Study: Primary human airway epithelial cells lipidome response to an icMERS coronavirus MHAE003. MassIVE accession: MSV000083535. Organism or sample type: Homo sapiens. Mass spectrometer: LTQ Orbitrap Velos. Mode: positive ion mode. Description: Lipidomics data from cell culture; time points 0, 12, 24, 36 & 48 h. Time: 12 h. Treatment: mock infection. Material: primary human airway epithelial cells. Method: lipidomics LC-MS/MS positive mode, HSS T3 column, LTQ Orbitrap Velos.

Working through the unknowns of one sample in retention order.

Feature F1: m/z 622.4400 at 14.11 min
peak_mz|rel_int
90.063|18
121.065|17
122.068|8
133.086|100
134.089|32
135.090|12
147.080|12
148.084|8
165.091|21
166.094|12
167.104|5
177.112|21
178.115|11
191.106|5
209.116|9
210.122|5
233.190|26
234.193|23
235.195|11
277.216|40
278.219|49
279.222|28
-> C32H62NO10+; most likely C32H58O10 as [M+NH4]+. No structure assigned. What was isolated is the M+2 isotope of that ion.

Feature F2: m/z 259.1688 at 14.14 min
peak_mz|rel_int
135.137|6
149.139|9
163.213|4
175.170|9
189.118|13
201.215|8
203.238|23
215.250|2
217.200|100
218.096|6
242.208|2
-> Composition C17H23O2+; not identified further. A better scan would help confirm this. Some main peaks are unassigned, so the spectrum may be mixed.

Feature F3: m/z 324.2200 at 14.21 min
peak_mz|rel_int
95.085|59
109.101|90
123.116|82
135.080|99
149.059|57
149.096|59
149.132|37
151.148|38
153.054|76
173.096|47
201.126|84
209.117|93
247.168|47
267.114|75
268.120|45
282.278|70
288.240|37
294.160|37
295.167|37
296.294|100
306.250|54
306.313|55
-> By mass alone: 151.148 C11H19+, 149.132 C11H17+, 123.116 C9H15+, 109.101 C8H13+, 95.085 C7H11+. No confident formula. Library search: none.

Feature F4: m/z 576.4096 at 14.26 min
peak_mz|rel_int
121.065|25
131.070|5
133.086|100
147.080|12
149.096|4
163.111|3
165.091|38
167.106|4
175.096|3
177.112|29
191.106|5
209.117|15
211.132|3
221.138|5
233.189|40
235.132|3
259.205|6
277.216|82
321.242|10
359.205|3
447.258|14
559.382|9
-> Tentatively Anapoe-X-114, CC(C)(C)CC(C)(C)c1ccc(OCCOCCOCCOCCOCCOCCOCCOCCO)cc1 (C30H54O9, [M+NH4]+). Likely class: Benzene and substituted derivatives.
Chance of each structure for C30H54O9 [M+NH4]+: Anapoe-X-114, CC(C)(C)CC(C)(C)c1ccc(OCCOCCOCCOCCOCCOCCOCCOCCO)cc1, p=61% | none of these, p=39%

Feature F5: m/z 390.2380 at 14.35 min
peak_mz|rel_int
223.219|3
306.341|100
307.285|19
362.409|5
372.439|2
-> Tentative composition C21H32N3O4+. This ion alone may not settle the call. Some main peaks are unassigned, so the spectrum may be mixed.

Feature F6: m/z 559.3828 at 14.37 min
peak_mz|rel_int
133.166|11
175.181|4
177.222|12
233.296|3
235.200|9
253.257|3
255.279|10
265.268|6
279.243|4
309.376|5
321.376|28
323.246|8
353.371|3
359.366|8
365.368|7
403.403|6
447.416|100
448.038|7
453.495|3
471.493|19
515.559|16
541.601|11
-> Composition C30H55O9+; not identified further. A better scan would help confirm this. Some main peaks are unassigned, so the spectrum may be mixed.

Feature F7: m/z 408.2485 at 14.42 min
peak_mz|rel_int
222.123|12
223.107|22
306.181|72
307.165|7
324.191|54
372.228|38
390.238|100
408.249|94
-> Mass differences fit H2O to 390.238, 2 H2O to 372.228. Tentative composition C21H34N3O5+.

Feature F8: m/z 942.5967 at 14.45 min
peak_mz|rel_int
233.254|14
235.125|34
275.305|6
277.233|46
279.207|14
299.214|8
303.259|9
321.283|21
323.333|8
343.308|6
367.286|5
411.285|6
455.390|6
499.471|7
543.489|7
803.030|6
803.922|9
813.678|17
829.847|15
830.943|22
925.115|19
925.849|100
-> Composition C46H88NO18+; not identified further. A better scan would help confirm this. Some main peaks are unassigned, so the spectrum may be mixed.

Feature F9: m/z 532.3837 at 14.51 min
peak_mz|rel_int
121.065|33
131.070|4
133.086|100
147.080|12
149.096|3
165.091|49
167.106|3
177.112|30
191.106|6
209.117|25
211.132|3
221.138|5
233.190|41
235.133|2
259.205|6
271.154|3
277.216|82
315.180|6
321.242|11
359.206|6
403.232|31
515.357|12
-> Mass differences fit NH3 to 515.357. [M+NH4]+ of C28H50O8, probably CC(C)(C)CC(C)(C)c1ccc(OCCOCCOCCOCCOCCOCCOCCO)cc1. Likely class: Benzene and substituted derivatives.
Chance of each structure for C28H50O8 [M+NH4]+: CC(C)(C)CC(C)(C)c1ccc(OCCOCCOCCOCCOCCOCCOCCO)cc1, p=74% | none of these, p=26%

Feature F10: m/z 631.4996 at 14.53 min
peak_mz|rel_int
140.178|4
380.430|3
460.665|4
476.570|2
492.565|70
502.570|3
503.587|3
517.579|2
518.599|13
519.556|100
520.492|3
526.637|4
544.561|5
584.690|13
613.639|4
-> Likely inorganic or metal-containing ion.

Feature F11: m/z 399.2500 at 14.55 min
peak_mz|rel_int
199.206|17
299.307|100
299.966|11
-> Composition C18H40O7P+; not identified further. A better scan would help confirm this. Some main peaks are unassigned, so the spectrum may be mixed.

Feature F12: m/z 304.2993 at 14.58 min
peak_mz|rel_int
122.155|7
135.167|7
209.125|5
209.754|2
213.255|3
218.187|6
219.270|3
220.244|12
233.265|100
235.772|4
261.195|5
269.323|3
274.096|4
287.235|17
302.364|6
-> Tentative composition C21H38N+. A better scan would help confirm this. Some main peaks are unassigned, so the spectrum may be mixed.

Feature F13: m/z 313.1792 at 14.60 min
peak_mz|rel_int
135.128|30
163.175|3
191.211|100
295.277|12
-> Composition C20H25O3+; not identified further. A better scan would help confirm this. Some main peaks are unassigned, so the spectrum may be mixed.

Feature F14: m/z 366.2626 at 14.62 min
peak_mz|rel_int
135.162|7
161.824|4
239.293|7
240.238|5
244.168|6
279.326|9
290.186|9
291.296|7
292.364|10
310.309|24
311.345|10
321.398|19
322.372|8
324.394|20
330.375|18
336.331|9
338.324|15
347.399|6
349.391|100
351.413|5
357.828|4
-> Tentative composition C21H36NO4+. A better scan would help confirm this. Some main peaks are unassigned, so the spectrum may be mixed.

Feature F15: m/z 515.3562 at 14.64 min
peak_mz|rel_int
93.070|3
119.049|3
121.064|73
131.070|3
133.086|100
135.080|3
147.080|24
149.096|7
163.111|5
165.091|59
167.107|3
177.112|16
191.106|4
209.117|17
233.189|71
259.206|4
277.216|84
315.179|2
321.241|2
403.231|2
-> Tentatively CC(C)(C)CC(C)(C)c1ccc(OCCOCCOCCOCCOCCOCCOCCO)cc1 (C28H50O8, [M+H]+). Likely class: Benzene and substituted derivatives.
Chance of each structure for C28H50O8 [M+H]+: CC(C)(C)CC(C)(C)c1ccc(OCCOCCOCCOCCOCCOCCOCCO)cc1, p=67% | CCCCCCCCc1ccc(OCCOCCOCCOCCOCCOCCOCCO)cc1, p=3% | none of these, p=30%

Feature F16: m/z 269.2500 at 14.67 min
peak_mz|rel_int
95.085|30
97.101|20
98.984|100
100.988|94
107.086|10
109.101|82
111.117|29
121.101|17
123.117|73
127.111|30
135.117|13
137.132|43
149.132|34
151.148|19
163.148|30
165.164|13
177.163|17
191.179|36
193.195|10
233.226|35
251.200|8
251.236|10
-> No confident formula. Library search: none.

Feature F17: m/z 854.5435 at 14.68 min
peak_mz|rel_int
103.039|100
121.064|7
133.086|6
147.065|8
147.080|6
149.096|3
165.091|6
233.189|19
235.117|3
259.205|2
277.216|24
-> Tentatively CCCCCCCCc1ccc(OCCOCCOCCOCCOCCOCCOCCOCCOCCOCCOCCOCCOCCOCC(=O)O)cc1 or a related isomer (C42H76O16, [M+NH4]+).
Chance of each structure for C42H76O16 [M+NH4]+: CCCCCCCCc1ccc(OCCOCCOCCOCCOCCOCCOCCOCCOCCOCCOCCOCCOCCOCC(=O)O)cc1, p=30% | CC(C)(C)CC(C)(C)c1ccc(OCCOCCOCCOCCOCCOCCOCCOCCOCCOCCOCCOCCOCCOCC(=O)O)cc1 (in silico), p=12% | none of these, p=58%

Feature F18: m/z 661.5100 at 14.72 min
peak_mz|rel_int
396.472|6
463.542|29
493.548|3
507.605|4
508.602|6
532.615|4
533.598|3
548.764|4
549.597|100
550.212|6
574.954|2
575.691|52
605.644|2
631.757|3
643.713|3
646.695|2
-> Likely inorganic or metal-containing ion.

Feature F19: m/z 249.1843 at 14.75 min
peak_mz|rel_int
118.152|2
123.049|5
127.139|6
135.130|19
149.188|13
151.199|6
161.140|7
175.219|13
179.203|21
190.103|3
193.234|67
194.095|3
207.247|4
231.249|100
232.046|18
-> Composition C16H25O2+; not identified further. A better scan would help confirm this. Some main peaks are unassigned, so the spectrum may be mixed.

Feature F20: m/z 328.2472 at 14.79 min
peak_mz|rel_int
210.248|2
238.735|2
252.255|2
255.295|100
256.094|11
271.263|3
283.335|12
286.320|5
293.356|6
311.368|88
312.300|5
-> Composition C18H34NO4+; not identified further. A better scan would help confirm this. Some main peaks are unassigned, so the spectrum may be mixed.

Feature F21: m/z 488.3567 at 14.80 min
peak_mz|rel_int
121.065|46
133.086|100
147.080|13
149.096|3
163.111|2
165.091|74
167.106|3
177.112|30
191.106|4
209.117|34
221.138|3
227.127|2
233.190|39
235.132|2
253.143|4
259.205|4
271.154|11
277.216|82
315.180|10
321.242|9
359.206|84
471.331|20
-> Mass differences fit NH3 to 471.331. [M+NH4]+ of C26H46O7, probably CC(C)(C)CC(C)(C)c1ccc(OCCOCCOCCOCCOCCOCCO)cc1. Likely class: Benzene and substituted derivatives.
Chance of each structure for C26H46O7 [M+NH4]+: CC(C)(C)CC(C)(C)c1ccc(OCCOCCOCCOCCOCCOCCO)cc1, p=73% | none of these, p=27%

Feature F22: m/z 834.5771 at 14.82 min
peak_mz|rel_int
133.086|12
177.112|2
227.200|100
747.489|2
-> Tentatively CCCCCCCCCCCC(=O)OCCOCCOCCOCCOCCOCCOCCOCCOCCOCCOCCOCCOCCOCCO or a related isomer (C40H80O16, [M+NH4]+).
Chance of each structure for C40H80O16 [M+NH4]+: CCCCCCCCCCCC(=O)OCCOCCOCCOCCOCCOCCOCCOCCOCCOCCOCCOCCOCCOCCO, p=51% | none of these, p=49%
